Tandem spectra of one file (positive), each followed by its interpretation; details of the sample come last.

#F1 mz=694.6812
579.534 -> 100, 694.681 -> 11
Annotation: Likely inorganic or metal-containing ion. (p = 0.80). RT 519 s.

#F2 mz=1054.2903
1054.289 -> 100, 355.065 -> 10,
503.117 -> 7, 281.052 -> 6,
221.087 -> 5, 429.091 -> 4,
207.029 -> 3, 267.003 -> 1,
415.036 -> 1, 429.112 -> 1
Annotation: Likely siloxane background ion. (p = 0.95). RT 596 s.

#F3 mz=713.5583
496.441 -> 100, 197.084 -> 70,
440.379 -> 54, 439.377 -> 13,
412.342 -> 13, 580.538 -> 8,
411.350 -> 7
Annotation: Ranked ion formulas (unconfirmed): C40H78N2O6P+ (100% of fragment height). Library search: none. RT 571 s.

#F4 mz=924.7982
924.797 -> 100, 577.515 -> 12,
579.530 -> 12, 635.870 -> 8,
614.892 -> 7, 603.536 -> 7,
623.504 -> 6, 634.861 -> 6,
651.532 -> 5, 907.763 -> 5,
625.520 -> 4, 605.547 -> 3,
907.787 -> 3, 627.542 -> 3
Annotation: Composition C59H106NO6+; not identified further. A better scan would help confirm this. RT 626 s.

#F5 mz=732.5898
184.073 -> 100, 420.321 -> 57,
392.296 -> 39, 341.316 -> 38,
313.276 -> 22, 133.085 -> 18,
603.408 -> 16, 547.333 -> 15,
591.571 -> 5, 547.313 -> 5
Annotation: Best ion formula, uncertain: C41H83NO7P+. Likely class: Glycerophospholipids. (p = 0.81). RT 492 s.
Peaks: 184.073: C5H15NO4P+; 392.296: C27H38NO+; 420.321: C22H47NO4P+; 591.571: C39H75O3+

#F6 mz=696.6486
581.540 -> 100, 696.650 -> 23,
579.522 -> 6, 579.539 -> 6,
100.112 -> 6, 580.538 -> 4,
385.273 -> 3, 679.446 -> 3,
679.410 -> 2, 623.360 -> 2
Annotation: Best ion formula, uncertain: C43H86NO5+. (p = 0.77). RT 505 s.
Peaks: 100.112: C6H14N+; 696.650: C43H86NO5+ precursor

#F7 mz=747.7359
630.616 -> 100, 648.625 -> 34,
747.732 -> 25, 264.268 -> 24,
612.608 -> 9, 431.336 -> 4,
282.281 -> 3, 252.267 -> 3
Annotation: A weak lead: Cer 48:3;O2, C48H91NO3, [M+NH4]+. (p = 0.64). RT 505 s.
Peaks: 264.268: C18H34N+; 630.616: C42H80NO2+; 648.625: C42H82NO3+ (loss of C6H13N); 747.732: C48H95N2O3+ precursor

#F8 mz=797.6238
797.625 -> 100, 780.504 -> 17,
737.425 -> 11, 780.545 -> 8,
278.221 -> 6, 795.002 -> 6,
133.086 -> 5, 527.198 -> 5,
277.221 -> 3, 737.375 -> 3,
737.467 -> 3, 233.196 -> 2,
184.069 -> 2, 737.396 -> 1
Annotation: Best ion formula, uncertain: C48H86NaO7+. Another ion of the same compound would help confirm this. RT 511 s.

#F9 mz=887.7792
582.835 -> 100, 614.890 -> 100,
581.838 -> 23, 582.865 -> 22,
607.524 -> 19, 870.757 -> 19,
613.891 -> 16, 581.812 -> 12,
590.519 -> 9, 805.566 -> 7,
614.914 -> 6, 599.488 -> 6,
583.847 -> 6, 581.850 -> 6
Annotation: Composition C55H103N2O6+; not identified further. Another ion of the same compound would help confirm this. RT 613 s.

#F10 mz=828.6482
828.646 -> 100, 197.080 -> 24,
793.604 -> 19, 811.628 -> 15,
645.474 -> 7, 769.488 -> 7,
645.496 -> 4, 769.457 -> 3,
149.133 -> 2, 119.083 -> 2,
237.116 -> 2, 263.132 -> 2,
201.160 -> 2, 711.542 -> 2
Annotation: Losses from the precursor: NH3 to 811.628. By mass alone: 149.133 C11H17+. No confident formula. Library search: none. RT 500 s.

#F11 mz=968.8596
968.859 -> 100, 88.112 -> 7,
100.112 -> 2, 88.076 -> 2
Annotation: Best ion formula, uncertain: C62H114NO6+. (p = 0.74). RT 619 s.

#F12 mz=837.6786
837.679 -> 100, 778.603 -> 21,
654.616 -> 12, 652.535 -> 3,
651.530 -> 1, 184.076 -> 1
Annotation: Composition C47H95N2NaO6P+; not identified further. RT 503 s.

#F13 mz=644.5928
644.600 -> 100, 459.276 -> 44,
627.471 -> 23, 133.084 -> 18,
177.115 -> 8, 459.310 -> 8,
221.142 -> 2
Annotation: Composition C40H79NNaO3+; not identified further. Another ion of the same compound would help confirm this. RT 509 s.

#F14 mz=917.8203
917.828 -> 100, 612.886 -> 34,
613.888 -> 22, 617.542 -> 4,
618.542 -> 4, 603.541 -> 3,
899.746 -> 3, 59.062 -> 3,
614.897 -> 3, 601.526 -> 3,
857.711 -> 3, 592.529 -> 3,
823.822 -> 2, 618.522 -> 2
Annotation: Best ion formula, uncertain: C57H109N2O6+. Another ion of the same compound would help confirm this. RT 639 s.

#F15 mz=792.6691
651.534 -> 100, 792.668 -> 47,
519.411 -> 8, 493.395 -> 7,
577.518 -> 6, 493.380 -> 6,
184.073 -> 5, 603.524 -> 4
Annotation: Best ion formula, uncertain: C48H90NO7+. RT 512 s.

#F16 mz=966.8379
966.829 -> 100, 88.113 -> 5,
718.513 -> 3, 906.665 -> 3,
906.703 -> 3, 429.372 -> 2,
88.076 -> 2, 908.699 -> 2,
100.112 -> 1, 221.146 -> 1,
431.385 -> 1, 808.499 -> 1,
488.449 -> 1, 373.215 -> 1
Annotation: By mass alone: 100.112 C6H14N+, 88.113 C5H14N+, 88.076 C4H10NO+. No confident formula. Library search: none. RT 606 s.

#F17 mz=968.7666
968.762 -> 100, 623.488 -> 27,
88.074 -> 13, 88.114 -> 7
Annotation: Composition C63H102NO6+; not identified further. Likely class: Glycerolipids. A better scan would help confirm this. (p = 0.97). RT 601 s.
Peaks: 623.488: C40H65NO4+•; 968.762: C63H102NO6+ precursor

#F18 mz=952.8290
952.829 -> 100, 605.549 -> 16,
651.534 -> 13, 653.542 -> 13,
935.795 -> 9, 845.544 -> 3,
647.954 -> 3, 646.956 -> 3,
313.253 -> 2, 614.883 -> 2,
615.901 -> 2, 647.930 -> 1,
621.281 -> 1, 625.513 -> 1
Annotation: Composition C61H110NO6+; not identified further. Likely class: Glycerolipids. A better scan would help confirm this. (p = 0.93). RT 637 s.
Peaks: 313.253: C22H33O+; 605.549: C39H73O4+; 651.534: C43H71O4+; 653.542: C42H71NO4+•; 952.829: C61H110NO6+ precursor

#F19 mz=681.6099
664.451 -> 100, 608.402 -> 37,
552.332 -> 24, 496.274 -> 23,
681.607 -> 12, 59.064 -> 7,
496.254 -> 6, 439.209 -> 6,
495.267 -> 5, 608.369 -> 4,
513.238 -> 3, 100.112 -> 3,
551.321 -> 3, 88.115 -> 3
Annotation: Best ion formula, uncertain: C41H81N2O5+. Another ion of the same compound would help confirm this. Some main peaks are unassigned, so the spectrum may be mixed. RT 507 s.

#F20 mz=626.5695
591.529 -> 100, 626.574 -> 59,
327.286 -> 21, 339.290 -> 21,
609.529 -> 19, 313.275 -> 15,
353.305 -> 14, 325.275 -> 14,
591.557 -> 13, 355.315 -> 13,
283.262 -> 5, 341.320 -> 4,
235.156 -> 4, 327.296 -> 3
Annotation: Composition C38H76NO5+; not identified further. RT 495 s.

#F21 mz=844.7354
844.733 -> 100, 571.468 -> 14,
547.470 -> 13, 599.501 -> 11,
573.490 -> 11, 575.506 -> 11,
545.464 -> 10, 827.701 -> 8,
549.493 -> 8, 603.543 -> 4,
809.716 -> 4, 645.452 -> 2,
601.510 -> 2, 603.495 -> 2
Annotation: Composition C53H98NO6+; not identified further. Likely class: Glycerolipids. (p = 1.00). RT 600 s.
Peaks: 547.470: C35H63O4+; 573.490: C37H65O4+; 575.506: C37H67O4+; 599.501: C39H67O4+; 601.510: C38H67NO4+•; 603.495: C38H67O5+; 844.733: C53H98NO6+ precursor

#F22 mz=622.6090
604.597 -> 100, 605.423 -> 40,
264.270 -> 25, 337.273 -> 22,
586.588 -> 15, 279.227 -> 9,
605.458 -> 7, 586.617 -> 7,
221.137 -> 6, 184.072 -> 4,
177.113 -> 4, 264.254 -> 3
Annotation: Composition C40H80NO3+; not identified further. A better scan would help confirm this. RT 509 s.

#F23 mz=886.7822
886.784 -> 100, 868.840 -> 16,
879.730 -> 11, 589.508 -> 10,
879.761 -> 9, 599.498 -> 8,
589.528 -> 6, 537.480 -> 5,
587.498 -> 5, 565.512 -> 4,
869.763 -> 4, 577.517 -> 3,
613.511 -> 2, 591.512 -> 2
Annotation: Composition C56H104NO6+; not identified further. RT 623 s.

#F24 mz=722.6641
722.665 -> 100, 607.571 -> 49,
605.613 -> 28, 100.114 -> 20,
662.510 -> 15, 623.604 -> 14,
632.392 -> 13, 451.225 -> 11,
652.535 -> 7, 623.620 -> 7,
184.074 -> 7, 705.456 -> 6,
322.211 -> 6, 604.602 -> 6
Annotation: Best ion formula, uncertain: C45H88NO5+. (p = 0.54). RT 508 s.
Peaks: 184.074: C9H12O4+•; 604.602: C40H78NO2+; 607.571: C42H73NO+•; 623.604: C43H77NO+•; 722.665: C45H88NO5+ precursor

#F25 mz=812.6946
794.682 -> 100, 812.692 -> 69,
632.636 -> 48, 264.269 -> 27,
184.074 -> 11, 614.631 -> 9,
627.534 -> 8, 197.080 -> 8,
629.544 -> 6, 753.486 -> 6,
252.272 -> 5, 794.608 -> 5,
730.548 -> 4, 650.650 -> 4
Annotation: Composition C48H94NO8+; not identified further. A better scan would help confirm this. RT 501 s.

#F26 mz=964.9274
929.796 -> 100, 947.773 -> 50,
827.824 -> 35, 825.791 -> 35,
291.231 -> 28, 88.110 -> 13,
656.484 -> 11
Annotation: Best ion formula, uncertain: C61H122NO6+. RT 670 s.

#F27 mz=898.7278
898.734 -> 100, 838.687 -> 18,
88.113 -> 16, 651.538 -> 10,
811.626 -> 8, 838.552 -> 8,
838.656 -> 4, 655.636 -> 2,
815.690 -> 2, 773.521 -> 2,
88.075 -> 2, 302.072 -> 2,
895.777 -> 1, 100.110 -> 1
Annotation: By mass alone: 88.113 C5H14N+, 88.075 C4H10NO+. No confident formula. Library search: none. RT 501 s.

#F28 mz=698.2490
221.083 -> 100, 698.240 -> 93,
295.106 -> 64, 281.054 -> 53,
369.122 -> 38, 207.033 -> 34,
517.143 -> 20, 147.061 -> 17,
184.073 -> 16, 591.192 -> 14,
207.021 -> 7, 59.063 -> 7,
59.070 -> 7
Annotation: Likely siloxane background ion. (p = 0.95). RT 520 s.

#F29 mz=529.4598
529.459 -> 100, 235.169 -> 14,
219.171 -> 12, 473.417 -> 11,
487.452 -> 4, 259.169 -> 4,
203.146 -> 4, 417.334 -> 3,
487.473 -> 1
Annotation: Composition C35H61O3+; not identified further. A better scan would help confirm this. RT 504 s.

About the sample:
Method: positive mode
Run type: pooled QC
Project: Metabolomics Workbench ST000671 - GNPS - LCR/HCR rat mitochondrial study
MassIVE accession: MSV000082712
